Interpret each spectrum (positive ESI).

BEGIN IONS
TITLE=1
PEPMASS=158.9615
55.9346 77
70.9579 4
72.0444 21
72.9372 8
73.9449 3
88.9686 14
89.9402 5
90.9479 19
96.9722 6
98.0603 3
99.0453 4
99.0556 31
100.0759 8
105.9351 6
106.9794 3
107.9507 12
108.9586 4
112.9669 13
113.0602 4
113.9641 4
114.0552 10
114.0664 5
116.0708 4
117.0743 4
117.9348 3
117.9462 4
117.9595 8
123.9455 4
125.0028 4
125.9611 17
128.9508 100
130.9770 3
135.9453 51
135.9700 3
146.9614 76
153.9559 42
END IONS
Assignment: Reads as inorganic or metal-containing ion. Eluted at 2.1 min.

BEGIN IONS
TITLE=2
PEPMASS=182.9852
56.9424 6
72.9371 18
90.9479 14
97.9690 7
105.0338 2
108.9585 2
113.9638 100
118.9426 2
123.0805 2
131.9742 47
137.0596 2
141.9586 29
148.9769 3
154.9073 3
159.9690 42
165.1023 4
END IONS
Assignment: Reads as inorganic or metal-containing ion. Eluted at 2.1 min.

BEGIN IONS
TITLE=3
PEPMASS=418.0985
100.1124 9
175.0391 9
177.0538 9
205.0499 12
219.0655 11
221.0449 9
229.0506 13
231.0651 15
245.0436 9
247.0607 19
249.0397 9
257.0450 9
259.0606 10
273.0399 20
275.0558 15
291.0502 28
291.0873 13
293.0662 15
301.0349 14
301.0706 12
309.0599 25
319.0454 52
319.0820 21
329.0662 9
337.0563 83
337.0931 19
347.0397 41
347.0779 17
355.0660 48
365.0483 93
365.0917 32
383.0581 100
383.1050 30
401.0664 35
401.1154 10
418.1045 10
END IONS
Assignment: C16H20NO12+; most likely C16H16O12 as [M+NH4]+. No structure assigned. Eluted at 2.1 min.
Assigned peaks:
  365.0483 = C16H13O10+
  355.0660 = C15H15O10+
  347.0397 = C16H11O9+
  337.0563 = C15H13O9+
  319.0454 = C15H11O8+
  309.0599 = C14H13O8+
  301.0349 = C15H9O7+
  293.0662 = C14H13O7+
  291.0873 = C15H15O6+
  291.0502 = C14H11O7+
  275.0558 = C14H11O6+
  273.0399 = C14H9O6+
  259.0606 = C14H11O5+
  257.0450 = C14H9O5+
  249.0397 = C12H9O6+
  247.0607 = C13H11O5+
  245.0436 = C13H9O5+
  231.0651 = C13H11O4+
  229.0506 = C13H9O4+
  221.0449 = C11H9O5+
  219.0655 = C12H11O4+
  205.0499 = C11H9O4+
  177.0538 = C10H9O3+
  175.0391 = C10H7O3+

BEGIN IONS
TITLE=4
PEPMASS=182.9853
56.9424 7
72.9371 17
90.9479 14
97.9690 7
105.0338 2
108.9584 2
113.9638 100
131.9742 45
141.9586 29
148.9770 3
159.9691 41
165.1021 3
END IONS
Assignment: Reads as inorganic or metal-containing ion. Eluted at 2.2 min.

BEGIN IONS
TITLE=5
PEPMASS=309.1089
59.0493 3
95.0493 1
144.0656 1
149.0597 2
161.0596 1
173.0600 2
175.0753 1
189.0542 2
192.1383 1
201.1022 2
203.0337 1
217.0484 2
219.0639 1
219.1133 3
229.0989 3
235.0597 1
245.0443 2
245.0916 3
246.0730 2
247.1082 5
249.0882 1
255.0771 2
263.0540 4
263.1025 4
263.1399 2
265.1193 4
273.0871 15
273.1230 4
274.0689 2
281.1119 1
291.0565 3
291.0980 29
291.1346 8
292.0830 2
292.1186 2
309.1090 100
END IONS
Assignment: C14H17N2O6+; most likely C14H16N2O6 as [M+H]+. No structure assigned. Eluted at 2.3 min.
Assigned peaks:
  309.1090 = C14H17N2O6+ precursor
  292.0830 = C14H14NO6+
  291.0980 = C14H15N2O5+
  273.0871 = C14H13N2O4+
  265.1193 = C13H17N2O4+
  263.1025 = C13H15N2O4+
  263.0540 = C13H11O6+
  255.0771 = C14H11N2O3+
  249.0882 = C12H13N2O4+
  247.1082 = C13H15N2O3+
  245.0916 = C13H13N2O3+
  245.0443 = C13H9O5+
  235.0597 = C12H11O5+
  219.1133 = C12H15N2O2+
  219.0639 = C12H11O4+
  217.0484 = C12H9O4+
  201.1022 = C12H13N2O+
  189.0542 = C11H9O3+
  175.0753 = C11H11O2+
  173.0600 = C11H9O2+
  161.0596 = C10H9O2+
  149.0597 = C9H9O2+
  144.0656 = C6H10NO3+
  95.0493 = C6H7O+
  59.0493 = C3H7O+

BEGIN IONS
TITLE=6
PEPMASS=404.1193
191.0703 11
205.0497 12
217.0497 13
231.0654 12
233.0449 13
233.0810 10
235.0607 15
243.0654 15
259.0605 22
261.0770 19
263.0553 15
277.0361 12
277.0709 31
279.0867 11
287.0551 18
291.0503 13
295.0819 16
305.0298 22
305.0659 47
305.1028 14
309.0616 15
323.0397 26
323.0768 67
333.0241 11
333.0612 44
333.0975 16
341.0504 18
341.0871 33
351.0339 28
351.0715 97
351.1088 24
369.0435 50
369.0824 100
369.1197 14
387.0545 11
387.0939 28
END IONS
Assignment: Reads as metal adduct ion. Eluted at 2.3 min.

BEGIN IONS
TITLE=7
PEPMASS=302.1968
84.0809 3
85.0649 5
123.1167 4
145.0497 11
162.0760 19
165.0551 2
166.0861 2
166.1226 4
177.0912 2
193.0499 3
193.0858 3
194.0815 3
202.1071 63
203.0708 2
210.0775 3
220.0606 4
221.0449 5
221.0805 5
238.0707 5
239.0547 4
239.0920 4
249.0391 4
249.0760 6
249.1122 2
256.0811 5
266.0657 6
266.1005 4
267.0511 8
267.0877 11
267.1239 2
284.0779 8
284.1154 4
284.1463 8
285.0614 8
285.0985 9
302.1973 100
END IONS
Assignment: C15H28NO5+; most likely C15H27NO5 as [M+H]+. No structure assigned. Eluted at 2.4 min.
Assigned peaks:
  302.1973 = C15H28NO5+ precursor
  202.1071 = C9H16NO4+
  166.1226 = C10H16NO+
  162.0760 = C6H12NO4+
  145.0497 = C6H9O4+
  123.1167 = C9H15+
  85.0649 = C5H9O+
  84.0809 = C5H10N+

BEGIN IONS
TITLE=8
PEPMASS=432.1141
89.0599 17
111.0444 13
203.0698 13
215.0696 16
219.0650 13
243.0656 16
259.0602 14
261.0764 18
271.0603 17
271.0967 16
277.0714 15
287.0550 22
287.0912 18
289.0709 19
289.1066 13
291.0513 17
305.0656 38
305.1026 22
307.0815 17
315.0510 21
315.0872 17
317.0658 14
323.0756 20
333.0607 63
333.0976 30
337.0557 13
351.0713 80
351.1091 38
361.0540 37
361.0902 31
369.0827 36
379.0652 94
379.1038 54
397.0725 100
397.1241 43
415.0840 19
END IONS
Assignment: C17H22NO12+; most likely C17H18O12 as [M+NH4]+. No structure assigned. Eluted at 2.5 min.
Assigned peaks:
  379.0652 = C17H15O10+
  369.0827 = C16H17O10+
  361.0540 = C17H13O9+
  351.0713 = C16H15O9+
  337.0557 = C15H13O9+
  333.0607 = C16H13O8+
  323.0756 = C15H15O8+
  317.0658 = C16H13O7+
  315.0510 = C16H11O7+
  307.0815 = C15H15O7+
  305.1026 = C16H17O6+
  305.0656 = C15H13O7+
  291.0513 = C14H11O7+
  289.1066 = C16H17O5+
  289.0709 = C15H13O6+
  287.0912 = C16H15O5+
  287.0550 = C15H11O6+
  277.0714 = C14H13O6+
  271.0967 = C16H15O4+
  271.0603 = C15H11O5+
  261.0764 = C14H13O5+
  259.0602 = C14H11O5+
  243.0656 = C14H11O4+
  219.0650 = C12H11O4+
  215.0696 = C13H11O3+
  203.0698 = C12H11O3+
  111.0444 = C6H7O2+
  89.0599 = C4H9O2+

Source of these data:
Species named by the depositors: Cyanobacteria
MS platform: Q Exactive
Preparation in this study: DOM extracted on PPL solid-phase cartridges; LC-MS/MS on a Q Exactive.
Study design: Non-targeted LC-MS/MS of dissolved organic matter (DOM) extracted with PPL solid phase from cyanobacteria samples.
Extract: PPL solid phase extraction
Material: dissolved organic matter PPL extract
Data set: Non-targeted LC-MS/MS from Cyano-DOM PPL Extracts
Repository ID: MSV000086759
